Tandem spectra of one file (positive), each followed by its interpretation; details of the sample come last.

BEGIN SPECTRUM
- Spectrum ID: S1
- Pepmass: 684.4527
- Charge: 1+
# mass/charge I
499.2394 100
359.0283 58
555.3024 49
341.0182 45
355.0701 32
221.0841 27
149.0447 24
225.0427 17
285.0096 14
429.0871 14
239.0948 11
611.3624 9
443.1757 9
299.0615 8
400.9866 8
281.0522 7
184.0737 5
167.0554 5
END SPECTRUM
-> Reads as siloxane background ion. Confidence 0.95. It comes off at 2823 s.

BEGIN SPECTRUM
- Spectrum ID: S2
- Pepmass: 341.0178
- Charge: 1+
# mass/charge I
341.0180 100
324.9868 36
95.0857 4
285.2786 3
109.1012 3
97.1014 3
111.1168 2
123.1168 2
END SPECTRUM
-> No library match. Ranked ion formulas (unconfirmed): C10H15O9P2+ (score 0.56, explains 76%). If right, neutral C10H14O9P2, [M+H]+. If C10H15O9P2+: peaks explained: 324.9868 C9H11O9P2+, 123.1168 C9H15+, 111.1168 C8H15+, 109.1012 C8H13+, 97.1014 C7H13+, 95.0857 C7H11+. It comes off at 2844 s.

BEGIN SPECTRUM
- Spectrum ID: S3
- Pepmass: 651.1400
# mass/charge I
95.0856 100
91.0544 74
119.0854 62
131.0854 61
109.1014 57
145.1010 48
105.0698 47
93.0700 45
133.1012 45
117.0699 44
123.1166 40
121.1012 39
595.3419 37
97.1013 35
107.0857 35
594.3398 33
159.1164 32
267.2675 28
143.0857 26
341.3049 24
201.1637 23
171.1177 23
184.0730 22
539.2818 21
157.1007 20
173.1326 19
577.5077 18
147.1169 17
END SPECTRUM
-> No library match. No formula scored well. By mass alone: 173.1326 C13H17+, 159.1164 C12H15+, 157.1007 C12H13+, 147.1169 C11H15+, 145.1010 C11H13+, 143.0857 C11H11+, 133.1012 C10H13+, 131.0854 C10H11+, 123.1166 C9H15+, 121.1012 C9H13+, 119.0854 C9H11+, 117.0699 C9H9+, 109.1014 C8H13+, 107.0857 C8H11+, 105.0698 C8H9+, 97.1013 C7H13+, 95.0856 C7H11+, 93.0700 C7H9+, 91.0544 C7H7+. It comes off at 2848 s.

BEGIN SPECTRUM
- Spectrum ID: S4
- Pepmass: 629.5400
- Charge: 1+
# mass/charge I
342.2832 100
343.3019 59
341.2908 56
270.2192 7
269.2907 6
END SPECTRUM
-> Tentative composition C41H71O4+. The selected precursor is its M+2 isotope peak. It comes off at 2838 s.

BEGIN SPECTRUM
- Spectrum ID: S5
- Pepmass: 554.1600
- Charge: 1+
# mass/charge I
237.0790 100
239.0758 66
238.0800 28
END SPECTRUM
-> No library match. Ranked ion formulas (unconfirmed): C19H34NNaO14P+ (score 0.11, explains 91%). It comes off at 2734 s.

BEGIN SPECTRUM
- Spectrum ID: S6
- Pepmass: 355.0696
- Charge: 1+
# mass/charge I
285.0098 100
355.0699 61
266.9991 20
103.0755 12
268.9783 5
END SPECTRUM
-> Reads as siloxane background ion. Confidence 0.95. It comes off at 2849 s.

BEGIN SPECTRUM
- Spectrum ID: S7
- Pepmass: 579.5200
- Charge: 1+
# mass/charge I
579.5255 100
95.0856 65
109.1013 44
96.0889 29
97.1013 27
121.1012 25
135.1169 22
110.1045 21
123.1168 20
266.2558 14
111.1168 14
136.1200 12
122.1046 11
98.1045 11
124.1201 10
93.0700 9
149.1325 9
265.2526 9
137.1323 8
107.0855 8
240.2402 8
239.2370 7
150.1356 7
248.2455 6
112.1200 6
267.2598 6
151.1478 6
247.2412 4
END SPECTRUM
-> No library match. No formula scored well. By mass alone: 151.1478 C11H19+, 149.1325 C11H17+, 137.1323 C10H17+, 135.1169 C10H15+, 123.1168 C9H15+, 121.1012 C9H13+, 111.1168 C8H15+, 109.1013 C8H13+, 107.0855 C8H11+, 97.1013 C7H13+, 95.0856 C7H11+, 93.0700 C7H9+. It comes off at 2815 s.

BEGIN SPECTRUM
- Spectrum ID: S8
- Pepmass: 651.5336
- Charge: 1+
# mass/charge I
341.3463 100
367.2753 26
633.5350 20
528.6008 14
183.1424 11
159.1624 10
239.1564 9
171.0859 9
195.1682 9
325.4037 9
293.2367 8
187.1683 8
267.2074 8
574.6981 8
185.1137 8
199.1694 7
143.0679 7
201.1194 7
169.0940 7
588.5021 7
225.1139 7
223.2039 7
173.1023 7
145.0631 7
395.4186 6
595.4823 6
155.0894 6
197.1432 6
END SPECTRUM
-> The ion is C43H71O4+. A better scan would help confirm this. Some main peaks are unassigned, so the spectrum may be mixed. It comes off at 2789 s.

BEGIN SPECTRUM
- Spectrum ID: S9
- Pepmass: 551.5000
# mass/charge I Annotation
551.5023 100 C35H67O4+ (precursor)
239.2367 17 C16H31O+
95.0856 16 C7H11+
109.1012 11 C8H13+
123.1167 8 C9H15+
97.1012 6 C7H13+
351.3087 6
137.1324 5 C10H17+
350.3044 3
111.1168 3 C8H15+
221.2258 3 C16H29+
151.1480 2 C11H19+
270.2428 2
125.1325 1 C9H17+
165.1636 1 C12H21+
271.2462 1
139.1477 1 C10H19+
END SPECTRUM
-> The ion is C35H67O4+. Class: Glycerolipids. Confidence 1.00. It comes off at 2810 s.

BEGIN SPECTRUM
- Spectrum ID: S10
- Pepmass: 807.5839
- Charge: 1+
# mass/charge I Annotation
184.0730 100 C5H15NO4P+
185.0766 22
195.0356 12
186.0773 10
116.9675 6
END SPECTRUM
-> Probably PC 34:2;O2, C42H80NO10P, as [M+NH4]+. Confidence 0.79. It comes off at 2816 s.

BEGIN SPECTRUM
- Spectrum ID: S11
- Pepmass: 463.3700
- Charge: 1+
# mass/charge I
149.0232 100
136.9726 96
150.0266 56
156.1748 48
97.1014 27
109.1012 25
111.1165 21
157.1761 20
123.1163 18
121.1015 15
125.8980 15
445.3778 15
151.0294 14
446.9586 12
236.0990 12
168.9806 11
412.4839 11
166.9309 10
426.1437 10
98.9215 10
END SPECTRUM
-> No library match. No formula scored well. By mass alone: 156.1748 C10H22N+, 123.1163 C9H15+, 121.1015 C9H13+, 111.1165 C8H15+, 109.1012 C8H13+, 97.1014 C7H13+. It comes off at 2745 s.

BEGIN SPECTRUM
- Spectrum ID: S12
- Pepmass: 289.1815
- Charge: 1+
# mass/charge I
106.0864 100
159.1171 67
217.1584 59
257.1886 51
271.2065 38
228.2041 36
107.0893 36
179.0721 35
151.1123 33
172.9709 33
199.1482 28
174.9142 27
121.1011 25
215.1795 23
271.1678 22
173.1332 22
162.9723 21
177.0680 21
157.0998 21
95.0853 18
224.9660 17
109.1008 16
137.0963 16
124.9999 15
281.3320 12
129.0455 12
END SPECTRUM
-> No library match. No formula scored well. By mass alone: 173.1332 C13H17+, 159.1171 C12H15+, 151.1123 C10H15O+, 137.0963 C9H13O+, 121.1011 C9H13+, 109.1008 C8H13+, 95.0853 C7H11+. It comes off at 2857 s.

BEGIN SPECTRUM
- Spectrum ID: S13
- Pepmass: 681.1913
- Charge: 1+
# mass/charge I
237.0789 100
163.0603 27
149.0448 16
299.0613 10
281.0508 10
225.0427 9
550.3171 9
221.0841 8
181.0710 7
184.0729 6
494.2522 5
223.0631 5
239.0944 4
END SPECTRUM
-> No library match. Ranked ion formulas (unconfirmed): C33H33N2O14+ (score 0.24, explains 82%). It comes off at 2850 s.

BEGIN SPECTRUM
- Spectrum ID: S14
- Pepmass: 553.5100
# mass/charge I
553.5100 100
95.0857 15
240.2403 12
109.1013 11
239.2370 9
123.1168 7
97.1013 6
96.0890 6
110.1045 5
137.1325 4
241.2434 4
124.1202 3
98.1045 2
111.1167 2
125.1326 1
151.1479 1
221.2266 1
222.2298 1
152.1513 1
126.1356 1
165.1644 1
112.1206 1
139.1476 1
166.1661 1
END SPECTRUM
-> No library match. No formula scored well. By mass alone: 165.1644 C12H21+, 151.1479 C11H19+, 137.1325 C10H17+, 125.1326 C9H17+, 123.1168 C9H15+, 111.1167 C8H15+, 109.1013 C8H13+, 97.1013 C7H13+, 95.0857 C7H11+. It comes off at 2790 s.

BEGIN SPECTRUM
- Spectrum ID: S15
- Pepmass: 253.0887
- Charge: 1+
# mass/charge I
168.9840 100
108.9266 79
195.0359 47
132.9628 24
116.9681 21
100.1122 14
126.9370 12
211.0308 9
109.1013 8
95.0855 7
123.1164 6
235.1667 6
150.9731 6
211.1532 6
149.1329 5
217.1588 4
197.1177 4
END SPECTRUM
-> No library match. No formula scored well. By mass alone: 123.1164 C9H15+, 109.1013 C8H13+, 95.0855 C7H11+. It comes off at 2746 s.

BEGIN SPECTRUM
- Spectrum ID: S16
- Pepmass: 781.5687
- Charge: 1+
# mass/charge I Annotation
184.0732 100 C5H15NO4P+
185.0770 13
END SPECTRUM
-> Probably PS 34:0, C40H78NO10P, as [M+NH4]+. A better scan would help confirm this. Confidence 0.71. It comes off at 2764 s.

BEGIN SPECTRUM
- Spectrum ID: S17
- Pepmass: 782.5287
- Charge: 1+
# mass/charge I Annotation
184.0731 100 C5H15NO4P+
102.0550 29 C4H8NO2+
584.5120 15
185.0768 13
510.4745 10
END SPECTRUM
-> Tentative composition C43H77NO9P+. It comes off at 2799 s.

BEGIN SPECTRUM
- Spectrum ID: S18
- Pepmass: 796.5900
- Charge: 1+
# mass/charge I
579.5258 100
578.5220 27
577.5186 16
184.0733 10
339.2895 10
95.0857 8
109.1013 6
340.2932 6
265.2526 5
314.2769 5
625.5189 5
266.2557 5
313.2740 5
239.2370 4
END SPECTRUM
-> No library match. No formula scored well. By mass alone: 109.1013 C8H13+, 95.0857 C7H11+. It comes off at 2835 s.

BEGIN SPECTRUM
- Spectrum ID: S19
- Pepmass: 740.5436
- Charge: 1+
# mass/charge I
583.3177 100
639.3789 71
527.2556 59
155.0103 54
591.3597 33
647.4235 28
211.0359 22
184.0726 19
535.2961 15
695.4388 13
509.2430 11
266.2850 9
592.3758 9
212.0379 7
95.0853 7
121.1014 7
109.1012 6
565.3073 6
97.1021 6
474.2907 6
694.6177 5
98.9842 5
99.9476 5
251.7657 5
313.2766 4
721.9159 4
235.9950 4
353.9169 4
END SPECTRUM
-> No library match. No formula scored well. By mass alone: 121.1014 C9H13+, 109.1012 C8H13+, 95.0853 C7H11+. It comes off at 2749 s.

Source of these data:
Species: Mus musculus
MS platform: LTQ Orbitrap Velos
Preparation in this study: MPLEx chloroform/methanol extraction of homogenized lung; lipid (organic) phase analyzed by LC-MS/MS on LTQ Orbitrap Velos, positive mode.
Time: 1 days
Material: lung
Method: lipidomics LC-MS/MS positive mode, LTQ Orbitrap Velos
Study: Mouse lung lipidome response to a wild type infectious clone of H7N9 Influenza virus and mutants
